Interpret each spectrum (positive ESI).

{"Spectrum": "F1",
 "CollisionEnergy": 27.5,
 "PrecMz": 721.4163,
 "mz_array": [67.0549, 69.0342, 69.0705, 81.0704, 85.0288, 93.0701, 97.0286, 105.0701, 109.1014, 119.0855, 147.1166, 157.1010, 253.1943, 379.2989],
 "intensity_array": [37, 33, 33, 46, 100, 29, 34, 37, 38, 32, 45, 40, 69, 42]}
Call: Best ion formula, uncertain: C39H61O12+. Class: Steroids and steroid derivatives.

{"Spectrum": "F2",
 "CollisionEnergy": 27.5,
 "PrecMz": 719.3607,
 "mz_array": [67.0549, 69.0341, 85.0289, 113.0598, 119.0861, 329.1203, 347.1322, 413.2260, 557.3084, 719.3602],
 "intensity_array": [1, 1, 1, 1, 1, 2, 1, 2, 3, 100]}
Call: Likely Periplocin, COC1CC(OC2CCC3(C)C4CCC5(C)C(C6=CC(=O)OC6)CCC5(O)C4CCC3(O)C2)OC(C)C1OC1OC(CO)C(O)C(O)C1O or a close isomer (C36H56O13, [M+Na]+). Class: Steroids and steroid derivatives.
Ranked candidates for C36H56O13 [M+Na]+: Periplocin, COC1CC(OC2CCC3(C)C4CCC5(C)C(C6=CC(=O)OC6)CCC5(O)C4CCC3(O)C2)OC(C)C1OC1OC(CO)C(O)C(O)C1O (0.79) | COC1CC(OC2CCC3(C)C(CCC4C3C(O)CC3(C)C(C5=CC(=O)OC5)CCC43O)C2)OC(C)C1OC1OC(CO)C(O)C(O)C1O (0.07) | COC1CC(OC2CCC3(C)C(CCC(=O)C3CCC3(C)C(O)CCC3C3=CC(=O)OC3)C2)OC(C)C1OC1OC(CO)C(O)C(O)C1O (0.05) | something else (0.09)

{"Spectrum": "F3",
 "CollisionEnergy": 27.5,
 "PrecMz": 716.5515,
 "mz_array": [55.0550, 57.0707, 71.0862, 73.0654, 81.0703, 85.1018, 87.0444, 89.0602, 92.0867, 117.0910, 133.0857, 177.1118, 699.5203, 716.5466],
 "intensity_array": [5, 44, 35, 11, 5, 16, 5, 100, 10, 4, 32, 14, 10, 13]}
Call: [M+NH4]+ of C36H74O12; a weak lead is CCCCCCCCCCCCCCOCCOCCOCCOCCOCCOCCOCCOCCOCCOCCOCCO or something close to it. Class: Organooxygen compounds.
Ranked candidates for C36H74O12 [M+NH4]+: CCCCCCCCCCCCCCOCCOCCOCCOCCOCCOCCOCCOCCOCCOCCOCCO (0.55) | something else (0.45)

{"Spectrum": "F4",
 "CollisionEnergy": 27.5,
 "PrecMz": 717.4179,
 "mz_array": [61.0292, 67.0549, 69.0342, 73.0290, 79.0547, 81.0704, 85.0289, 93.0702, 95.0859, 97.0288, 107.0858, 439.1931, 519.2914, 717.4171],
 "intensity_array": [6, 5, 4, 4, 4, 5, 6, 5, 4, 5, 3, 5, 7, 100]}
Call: Likely formula C38H62O11 ([M+Na]+, ion C38H62NaO11+).

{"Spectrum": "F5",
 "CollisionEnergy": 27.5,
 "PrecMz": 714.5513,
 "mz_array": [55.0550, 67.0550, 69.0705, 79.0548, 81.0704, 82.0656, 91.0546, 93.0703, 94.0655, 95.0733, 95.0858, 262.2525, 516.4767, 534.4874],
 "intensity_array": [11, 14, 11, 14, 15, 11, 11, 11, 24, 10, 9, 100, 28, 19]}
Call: Assigned ions: 534.4874 C34H64NO3+, 516.4767 C34H62NO2+, 262.2525 C18H32N+, 94.0655 C6H8N+, 81.0704 C6H9+, 67.0550 C5H7+. Tentatively the lipid HexCer 34:2;O3 (C40H75NO9, [M+H]+).

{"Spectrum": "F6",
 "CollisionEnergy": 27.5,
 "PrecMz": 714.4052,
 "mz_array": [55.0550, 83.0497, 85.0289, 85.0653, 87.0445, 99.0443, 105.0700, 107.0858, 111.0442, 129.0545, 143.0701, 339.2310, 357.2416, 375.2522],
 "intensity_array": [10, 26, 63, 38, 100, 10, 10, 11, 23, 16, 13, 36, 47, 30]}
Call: Likely Odorobioside G, COC1C(O)C(OC2CCC3(C)C(CCC4C3CCC3(C)C(C5=CC(=O)OC5)CCC43O)C2)OC(C)C1OC1OC(CO)C(O)C(O)C1O or a close isomer (C36H56O13, [M+NH4]+). Class: Steroids and steroid derivatives.
Ranked candidates for C36H56O13 [M+NH4]+: Odorobioside G, COC1C(O)C(OC2CCC3(C)C(CCC4C3CCC3(C)C(C5=CC(=O)OC5)CCC43O)C2)OC(C)C1OC1OC(CO)C(O)C(O)C1O (0.12) | COC1C(O)C(COC2C(O)OC(C)C(O)C2O)OC(OC2CCC3(C)C(CCC4C3CCC3(C)C(C5=CC(=O)OC5)CCC43O)C2)C1O (0.04) | COC1C(O)C(C)OC(OCC2OC(OC3CCC4(C)C(CCC5C4CCC4(C)C(C6=CC(=O)OC6)CCC54O)C3)C(O)C(O)C2O)C1O (0.03) | Neoodorobioside, COC1C(O)C(C)OC(OC2CCC3(C)C(CCC4C3CCC3(C)C(C5=CC(=O)OC5)CCC43O)C2)C1OC1OC(CO)C(O)C(O)C1O (0.03) | something else (0.78)

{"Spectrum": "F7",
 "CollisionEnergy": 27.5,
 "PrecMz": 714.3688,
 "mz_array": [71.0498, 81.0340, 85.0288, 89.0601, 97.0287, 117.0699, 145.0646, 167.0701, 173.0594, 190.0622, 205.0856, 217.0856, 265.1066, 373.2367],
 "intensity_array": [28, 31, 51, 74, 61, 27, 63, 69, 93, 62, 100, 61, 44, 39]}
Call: Best ion formula, uncertain: C35H56NO14+.

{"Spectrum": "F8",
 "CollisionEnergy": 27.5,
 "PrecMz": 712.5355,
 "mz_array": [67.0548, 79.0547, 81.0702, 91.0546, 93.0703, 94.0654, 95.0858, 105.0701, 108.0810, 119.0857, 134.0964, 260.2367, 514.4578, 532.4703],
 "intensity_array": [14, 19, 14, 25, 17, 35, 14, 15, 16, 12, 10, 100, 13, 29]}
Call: Main product ions: 260.2367 C18H30N+, 94.0654 C6H8N+, 91.0546 C7H7+, 79.0547 C6H7+. Tentatively the lipid HexCer 34:3;O3 (C40H73NO9, [M+H]+).

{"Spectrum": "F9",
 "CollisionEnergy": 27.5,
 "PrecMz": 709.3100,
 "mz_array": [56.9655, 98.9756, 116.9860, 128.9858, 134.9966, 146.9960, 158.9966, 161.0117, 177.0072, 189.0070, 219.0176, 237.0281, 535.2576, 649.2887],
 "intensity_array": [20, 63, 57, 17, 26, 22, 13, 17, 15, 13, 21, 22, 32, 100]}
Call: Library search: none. Formula: undetermined. Neutral losses: C2H4O2 to 649.2887.

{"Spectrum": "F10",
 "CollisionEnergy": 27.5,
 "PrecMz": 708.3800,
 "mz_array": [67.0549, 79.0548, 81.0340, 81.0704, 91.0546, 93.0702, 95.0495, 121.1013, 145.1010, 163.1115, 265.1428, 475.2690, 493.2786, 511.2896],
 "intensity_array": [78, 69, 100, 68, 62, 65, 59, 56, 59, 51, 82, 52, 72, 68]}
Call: Assigned ions: 511.2896 C27H43O9+, 265.1428 C15H21O4+, 81.0704 C6H9+, 81.0340 C5H5O+, 79.0548 C6H7+, 67.0549 C5H7+. Likely formula C33H54O15 ([M+NH4]+, ion C33H58NO15+).

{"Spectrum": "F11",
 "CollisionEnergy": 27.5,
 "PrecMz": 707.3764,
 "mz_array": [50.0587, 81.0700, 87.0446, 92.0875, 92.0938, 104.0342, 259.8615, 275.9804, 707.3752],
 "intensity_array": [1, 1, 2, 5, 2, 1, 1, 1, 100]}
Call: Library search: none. Formula: undetermined. Small ions: 104.0342 C3H6NO3+, 87.0446 C4H7O2+, 81.0700 C6H9+.

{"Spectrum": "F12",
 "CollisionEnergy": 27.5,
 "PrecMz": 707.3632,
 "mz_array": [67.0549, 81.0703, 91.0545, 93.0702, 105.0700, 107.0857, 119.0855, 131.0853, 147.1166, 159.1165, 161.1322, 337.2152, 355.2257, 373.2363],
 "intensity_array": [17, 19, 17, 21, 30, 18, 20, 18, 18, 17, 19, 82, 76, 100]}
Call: Peaks explained: 161.1322 C12H17+, 119.0855 C9H11+, 107.0857 C8H11+, 105.0700 C8H9+, 93.0702 C7H9+, 81.0703 C6H9+. Likely formula C37H54O13 ([M+H]+, ion C37H55O13+).

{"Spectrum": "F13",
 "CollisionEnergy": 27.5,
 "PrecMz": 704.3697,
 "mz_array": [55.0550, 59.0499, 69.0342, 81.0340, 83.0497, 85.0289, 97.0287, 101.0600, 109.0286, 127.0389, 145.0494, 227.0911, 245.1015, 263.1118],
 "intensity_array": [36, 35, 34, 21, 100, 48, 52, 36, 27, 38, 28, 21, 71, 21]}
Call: Peaks explained: 245.1015 C11H17O6+, 97.0287 C5H5O2+, 83.0497 C5H7O+. Best ion formula, uncertain: C30H58NO17+.
Ranked candidates for C30H54O17 [M+NH4]+: CCCCCCCCCCCC(=O)OCC1OC(OCC2OC(OC3(CO)OC(CO)C(O)C3O)C(O)C(O)C2O)C(O)C(O)C1O (0.07) | CCCCCCCCCCCC(=O)OCC1OC(OC2(CO)OC(CO)C(O)C2OC2OC(CO)C(O)C(O)C2O)C(O)C(O)C1O (0.04) | CCCCCCCCCCCC(=O)OCC1OC(OC2C(CO)OC(OC3C(CO)OC(O)C(O)C3O)C(O)C2O)C(O)C(O)C1O (0.04) | CCCCCCCCCCCC(=O)OC1C(OC2(CO)OC(CO)C(O)C2O)OC(COC2OC(CO)C(O)C(O)C2O)C(O)C1O (0.03) | CCCCCCCCCCCC(=O)OCC1OC(OC2(COC3(CO)OC(CO)C(O)C3O)OC(CO)C(O)C2O)C(O)C(O)C1O (0.03) | something else (0.79)

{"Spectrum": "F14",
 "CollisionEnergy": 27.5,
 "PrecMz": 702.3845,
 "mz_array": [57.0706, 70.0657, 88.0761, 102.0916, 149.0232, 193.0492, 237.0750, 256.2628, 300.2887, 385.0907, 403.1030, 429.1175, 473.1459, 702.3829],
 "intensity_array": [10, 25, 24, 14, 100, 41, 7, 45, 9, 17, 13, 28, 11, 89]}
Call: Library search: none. Formula: undetermined. Small ions: 102.0916 C5H12NO+, 88.0761 C4H10NO+, 70.0657 C4H8N+.

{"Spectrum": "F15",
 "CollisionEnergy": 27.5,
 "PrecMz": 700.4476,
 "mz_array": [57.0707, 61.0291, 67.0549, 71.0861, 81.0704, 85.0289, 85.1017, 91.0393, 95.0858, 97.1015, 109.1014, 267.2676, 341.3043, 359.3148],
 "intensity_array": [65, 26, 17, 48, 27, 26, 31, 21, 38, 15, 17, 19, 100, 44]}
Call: Fragment formulas: 341.3043 C21H41O3+, 57.0707 C4H9+. Best ion formula, uncertain: C33H66NO14+.

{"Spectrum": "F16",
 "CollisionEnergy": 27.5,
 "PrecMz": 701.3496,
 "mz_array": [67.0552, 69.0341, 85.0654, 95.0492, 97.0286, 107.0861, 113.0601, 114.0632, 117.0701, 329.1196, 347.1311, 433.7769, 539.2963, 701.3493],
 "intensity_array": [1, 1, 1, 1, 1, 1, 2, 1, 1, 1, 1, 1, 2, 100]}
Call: Main product ions: 347.1311 C13H24NaO9+, 113.0601 C6H9O2+, 95.0492 C6H7O+. [M+Na]+ of C36H54O12; a weak lead is COC1CC(OC2CCC3(C)C(CCC45CCC(C6=CC(=O)OC6)C(C)(CCC43)C5=O)C2)OC(C)C1OC1OC(CO)C(O)C(O)C1O or something close to it.
Ranked candidates for C36H54O12 [M+Na]+: COC1CC(OC2CCC3(C)C(CCC4C3CCC3(C)C(C5=CC(=O)OC5)=CCC43O)C2)OC(C)C1OC1OC(CO)C(O)C(O)C1O (0.30) | COC1CC(OC2CCC3(C)C(CCC45CCC(C6=CC(=O)OC6)C(C)(CCC43)C5=O)C2)OC(C)C1OC1OC(CO)C(O)C(O)C1O (0.26) | COC1CC(OC2CCC3(C)C(CCC45OC46CCC(C4=CC(=O)OC4)C6(C)CCC35)C2)OC(C)C1OC1OC(CO)C(O)C(O)C1O (0.09) | something else (0.35)

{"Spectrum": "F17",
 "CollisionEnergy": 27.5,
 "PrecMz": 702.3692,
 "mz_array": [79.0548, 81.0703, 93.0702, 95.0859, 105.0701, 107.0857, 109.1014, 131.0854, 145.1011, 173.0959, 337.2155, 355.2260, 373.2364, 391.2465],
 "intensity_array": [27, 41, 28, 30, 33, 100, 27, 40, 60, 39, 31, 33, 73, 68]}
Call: Fragment formulas: 373.2364 C23H33O4+, 145.1011 C11H13+, 107.0857 C8H11+, 81.0703 C6H9+. Best ion formula, uncertain: C34H56NO14+.

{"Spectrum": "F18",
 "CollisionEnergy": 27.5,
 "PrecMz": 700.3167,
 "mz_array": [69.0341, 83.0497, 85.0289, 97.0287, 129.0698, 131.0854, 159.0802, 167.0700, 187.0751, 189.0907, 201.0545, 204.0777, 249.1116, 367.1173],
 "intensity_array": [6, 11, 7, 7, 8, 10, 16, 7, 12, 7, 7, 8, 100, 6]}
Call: Likely formula C33H46O15 ([M+NH4]+, ion C33H50NO15+).

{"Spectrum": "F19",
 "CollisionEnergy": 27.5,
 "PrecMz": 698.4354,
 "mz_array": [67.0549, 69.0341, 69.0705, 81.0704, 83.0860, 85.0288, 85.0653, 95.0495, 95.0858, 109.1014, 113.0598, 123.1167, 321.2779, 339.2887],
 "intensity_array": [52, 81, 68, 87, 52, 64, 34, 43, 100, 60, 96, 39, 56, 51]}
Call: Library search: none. Formula: undetermined. Small ions: 113.0598 C6H9O2+, 109.1014 C8H13+, 95.0858 C7H11+, 85.0288 C4H5O2+, 81.0704 C6H9+.

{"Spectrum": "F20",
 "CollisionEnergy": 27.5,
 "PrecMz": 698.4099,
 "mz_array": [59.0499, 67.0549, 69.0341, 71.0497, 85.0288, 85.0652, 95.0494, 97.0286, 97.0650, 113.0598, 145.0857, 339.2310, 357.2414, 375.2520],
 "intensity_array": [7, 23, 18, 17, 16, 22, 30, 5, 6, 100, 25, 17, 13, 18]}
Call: [M+NH4]+ of C36H56O12; a weak lead is COC1CC(OC2CCC3(C)C(CCC4C3CCC3(C)C(C5=CC(=O)OC5)CCC43O)C2)OC(C)C1OC1OC(CO)C(O)C(O)C1O or something close to it.
Ranked candidates for C36H56O12 [M+NH4]+: COC1CC(OC2CCC3(C)C(CCC4C3CCC3(C)C(C5=CC(=O)OC5)CCC43O)C2)OC(C)C1OC1OC(CO)C(O)C(O)C1O (0.64) | something else (0.36)

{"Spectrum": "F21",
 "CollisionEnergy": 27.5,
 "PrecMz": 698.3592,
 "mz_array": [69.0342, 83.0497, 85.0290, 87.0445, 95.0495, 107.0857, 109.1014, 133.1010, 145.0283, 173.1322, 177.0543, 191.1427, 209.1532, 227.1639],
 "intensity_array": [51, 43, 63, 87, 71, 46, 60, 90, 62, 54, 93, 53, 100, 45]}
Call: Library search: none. Formula: undetermined. Small ions: 133.1010 C10H13+, 109.1014 C8H13+, 95.0495 C6H7O+, 87.0445 C4H7O2+, 85.0290 C4H5O2+.

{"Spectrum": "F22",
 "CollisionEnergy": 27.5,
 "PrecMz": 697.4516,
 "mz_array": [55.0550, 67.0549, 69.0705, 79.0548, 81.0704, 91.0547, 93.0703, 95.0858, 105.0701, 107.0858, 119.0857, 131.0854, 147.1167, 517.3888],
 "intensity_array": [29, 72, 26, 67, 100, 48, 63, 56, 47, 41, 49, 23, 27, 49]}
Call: Best ion formula, uncertain: C38H65O11+.

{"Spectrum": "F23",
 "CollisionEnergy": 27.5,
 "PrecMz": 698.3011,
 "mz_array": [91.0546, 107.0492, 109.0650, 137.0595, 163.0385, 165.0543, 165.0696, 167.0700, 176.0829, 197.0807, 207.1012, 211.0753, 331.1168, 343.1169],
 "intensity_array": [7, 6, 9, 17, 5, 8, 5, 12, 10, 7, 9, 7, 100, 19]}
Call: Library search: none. Ranked ion formulas (unconfirmed): C33H48NO15+ 0.76. If right, neutral C33H44O15, [M+NH4]+. Small ions: 109.0650 C7H9O+, 107.0492 C7H7O+, 91.0546 C7H7+.

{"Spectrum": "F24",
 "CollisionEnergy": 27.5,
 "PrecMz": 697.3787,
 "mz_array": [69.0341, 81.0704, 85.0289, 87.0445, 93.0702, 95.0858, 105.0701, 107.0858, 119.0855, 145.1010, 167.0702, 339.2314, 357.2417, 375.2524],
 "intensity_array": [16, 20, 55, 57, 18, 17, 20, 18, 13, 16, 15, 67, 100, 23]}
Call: Likely Odorobioside G, COC1C(O)C(OC2CCC3(C)C(CCC4C3CCC3(C)C(C5=CC(=O)OC5)CCC43O)C2)OC(C)C1OC1OC(CO)C(O)C(O)C1O or a close isomer (C36H56O13, [M+H]+). Class: Steroids and steroid derivatives.
Ranked candidates for C36H56O13 [M+H]+: COC1C(O)C(COC2C(O)OC(C)C(O)C2O)OC(OC2CCC3(C)C(CCC4C3CCC3(C)C(C5=CC(=O)OC5)CCC43O)C2)C1O (0.08) | COC1C(O)C(C)OC(OCC2OC(OC3CCC4(C)C(CCC5C4CCC4(C)C(C6=CC(=O)OC6)CCC54O)C3)C(O)C(O)C2O)C1O (0.05) | Odorobioside G, COC1C(O)C(OC2CCC3(C)C(CCC4C3CCC3(C)C(C5=CC(=O)OC5)CCC43O)C2)OC(C)C1OC1OC(CO)C(O)C(O)C1O (0.05) | something else (0.82)

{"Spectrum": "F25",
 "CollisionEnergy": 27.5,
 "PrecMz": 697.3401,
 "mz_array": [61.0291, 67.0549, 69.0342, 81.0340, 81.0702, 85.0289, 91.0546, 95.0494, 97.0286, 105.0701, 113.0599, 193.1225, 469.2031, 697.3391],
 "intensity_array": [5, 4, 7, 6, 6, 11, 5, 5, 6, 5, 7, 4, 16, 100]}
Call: Tentatively the lipid MGDG 24:4;O4 (C33H54O14, [M+Na]+).

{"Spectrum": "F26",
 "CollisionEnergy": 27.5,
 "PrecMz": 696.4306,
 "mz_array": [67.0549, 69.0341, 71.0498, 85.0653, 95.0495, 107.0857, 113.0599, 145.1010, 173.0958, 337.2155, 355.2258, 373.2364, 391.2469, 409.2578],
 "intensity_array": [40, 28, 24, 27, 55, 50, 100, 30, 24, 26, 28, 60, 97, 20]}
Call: Likely formula C37H58O11 ([M+NH4]+, ion C37H62NO11+).

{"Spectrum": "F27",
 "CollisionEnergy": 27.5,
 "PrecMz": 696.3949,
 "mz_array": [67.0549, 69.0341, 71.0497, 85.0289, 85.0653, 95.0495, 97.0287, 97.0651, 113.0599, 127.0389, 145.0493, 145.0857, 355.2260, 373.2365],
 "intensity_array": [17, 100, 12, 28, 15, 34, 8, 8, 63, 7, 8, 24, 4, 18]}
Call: [M+NH4]+ of C36H54O12; a weak lead is COC1CC(OC2CCC3(C)C(CCC45CCC(C6=CC(=O)OC6)C(C)(CCC43)C5=O)C2)OC(C)C1OC1OC(CO)C(O)C(O)C1O or something close to it.

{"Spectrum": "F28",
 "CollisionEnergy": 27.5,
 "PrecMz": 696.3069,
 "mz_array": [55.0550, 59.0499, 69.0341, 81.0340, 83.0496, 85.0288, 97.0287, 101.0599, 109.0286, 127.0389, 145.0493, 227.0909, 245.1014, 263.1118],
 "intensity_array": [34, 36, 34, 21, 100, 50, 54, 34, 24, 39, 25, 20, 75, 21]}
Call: Likely formula C30H46O17 ([M+NH4]+, ion C30H50NO17+).

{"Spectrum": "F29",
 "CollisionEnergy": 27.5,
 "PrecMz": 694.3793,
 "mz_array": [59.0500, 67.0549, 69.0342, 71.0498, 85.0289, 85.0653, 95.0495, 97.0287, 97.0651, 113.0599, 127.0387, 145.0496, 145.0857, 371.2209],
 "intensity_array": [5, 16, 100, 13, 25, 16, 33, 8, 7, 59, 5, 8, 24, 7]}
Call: [M+NH4]+ of C36H52O12; a weak lead is COC1CC(OC2CCC3(C)C(CCC45OC46CC=C(C4=CC(=O)OC4)C6(C)CCC35)C2)OC(C)C1OC1OC(CO)C(O)C(O)C1O or something close to it.
Ranked candidates for C36H52O12 [M+NH4]+: COC1CC(OC2CCC3(C)C(CCC45OC46CC=C(C4=CC(=O)OC4)C6(C)CCC35)C2)OC(C)C1OC1OC(CO)C(O)C(O)C1O (0.39) | something else (0.61)

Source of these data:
Organism listed for the study: Crataegus pinnatifida
MS platform: Q Exactive
Data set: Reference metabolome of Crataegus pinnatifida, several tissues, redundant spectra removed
